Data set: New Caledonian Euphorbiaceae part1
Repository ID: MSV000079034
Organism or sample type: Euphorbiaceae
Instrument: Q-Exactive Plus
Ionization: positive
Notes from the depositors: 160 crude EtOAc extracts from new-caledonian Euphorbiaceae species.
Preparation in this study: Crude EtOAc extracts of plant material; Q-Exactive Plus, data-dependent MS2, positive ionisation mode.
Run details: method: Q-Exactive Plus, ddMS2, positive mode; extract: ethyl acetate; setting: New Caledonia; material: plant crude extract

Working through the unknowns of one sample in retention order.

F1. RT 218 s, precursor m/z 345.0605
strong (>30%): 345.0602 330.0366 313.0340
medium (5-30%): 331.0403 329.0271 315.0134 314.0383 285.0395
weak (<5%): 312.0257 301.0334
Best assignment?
Formula: undetermined. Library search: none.

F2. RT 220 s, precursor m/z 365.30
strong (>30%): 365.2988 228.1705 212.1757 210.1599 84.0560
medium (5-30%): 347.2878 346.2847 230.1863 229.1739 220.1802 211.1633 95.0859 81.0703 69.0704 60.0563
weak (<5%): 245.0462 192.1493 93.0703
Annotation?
Best ion formula, uncertain: C21H38N3O2+. The selected precursor is its M+1 isotope peak. Confidence 0.62.

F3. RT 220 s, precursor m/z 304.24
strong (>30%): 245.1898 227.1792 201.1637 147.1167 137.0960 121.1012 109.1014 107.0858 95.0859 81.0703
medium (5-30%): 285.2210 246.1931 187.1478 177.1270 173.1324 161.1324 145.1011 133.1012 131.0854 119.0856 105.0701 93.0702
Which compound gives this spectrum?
Fragments with one fitting formula: 173.1324 C13H17+, 161.1324 C12H17+, 147.1167 C11H15+, 145.1011 C11H13+, 131.0854 C10H11+, 119.0856 C9H11+, 109.1014 C8H13+, 107.0858 C8H11+, 105.0701 C8H9+, 95.0859 C7H11+, 93.0702 C7H9+, 81.0703 C6H9+. Formula: undetermined. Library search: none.

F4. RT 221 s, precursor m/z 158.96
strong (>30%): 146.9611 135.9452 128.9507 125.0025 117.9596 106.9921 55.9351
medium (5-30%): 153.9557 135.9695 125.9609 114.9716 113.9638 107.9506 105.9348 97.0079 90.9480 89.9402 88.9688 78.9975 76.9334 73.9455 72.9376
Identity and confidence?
Likely inorganic or metal-containing ion. Confidence 0.80.

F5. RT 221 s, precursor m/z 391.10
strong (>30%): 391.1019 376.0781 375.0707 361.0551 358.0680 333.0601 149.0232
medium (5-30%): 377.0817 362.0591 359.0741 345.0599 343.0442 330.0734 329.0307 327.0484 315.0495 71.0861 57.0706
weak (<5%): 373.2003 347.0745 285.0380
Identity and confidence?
Fragments with one fitting formula: 71.0861 C5H11+, 57.0706 C4H9+. Formula: undetermined. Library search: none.

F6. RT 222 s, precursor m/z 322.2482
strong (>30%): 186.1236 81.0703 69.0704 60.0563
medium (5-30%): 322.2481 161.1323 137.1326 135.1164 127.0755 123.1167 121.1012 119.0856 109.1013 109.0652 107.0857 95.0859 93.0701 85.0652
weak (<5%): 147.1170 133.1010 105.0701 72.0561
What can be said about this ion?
Fragments with one fitting formula: 161.1323 C12H17+, 137.1326 C10H17+, 127.0755 C7H11O2+, 119.0856 C9H11+, 109.1013 C8H13+, 109.0652 C7H9O+, 107.0857 C8H11+, 95.0859 C7H11+, 93.0701 C7H9+, 85.0652 C5H9O+, 81.0703 C6H9+, 69.0704 C5H9+. Formula: undetermined. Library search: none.

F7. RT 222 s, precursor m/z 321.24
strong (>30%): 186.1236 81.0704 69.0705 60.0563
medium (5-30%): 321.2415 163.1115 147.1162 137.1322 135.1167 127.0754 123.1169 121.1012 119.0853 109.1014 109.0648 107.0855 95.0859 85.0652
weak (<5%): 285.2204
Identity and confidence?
Fragments with one fitting formula: 137.1322 C10H17+, 127.0754 C7H11O2+, 119.0853 C9H11+, 109.1014 C8H13+, 109.0648 C7H9O+, 107.0855 C8H11+, 95.0859 C7H11+, 85.0652 C5H9O+, 81.0704 C6H9+, 69.0705 C5H9+. Formula: undetermined. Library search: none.

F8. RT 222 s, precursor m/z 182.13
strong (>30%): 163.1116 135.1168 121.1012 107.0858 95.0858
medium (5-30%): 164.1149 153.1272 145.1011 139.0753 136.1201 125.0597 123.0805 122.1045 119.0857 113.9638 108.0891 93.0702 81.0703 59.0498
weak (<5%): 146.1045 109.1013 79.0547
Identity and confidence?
Fragments with one fitting formula: 125.0597 C7H9O2+, 123.0805 C8H11O+, 107.0858 C8H11+, 95.0858 C7H11+, 93.0702 C7H9+, 81.0703 C6H9+, 59.0498 C3H7O+. Formula: undetermined. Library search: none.
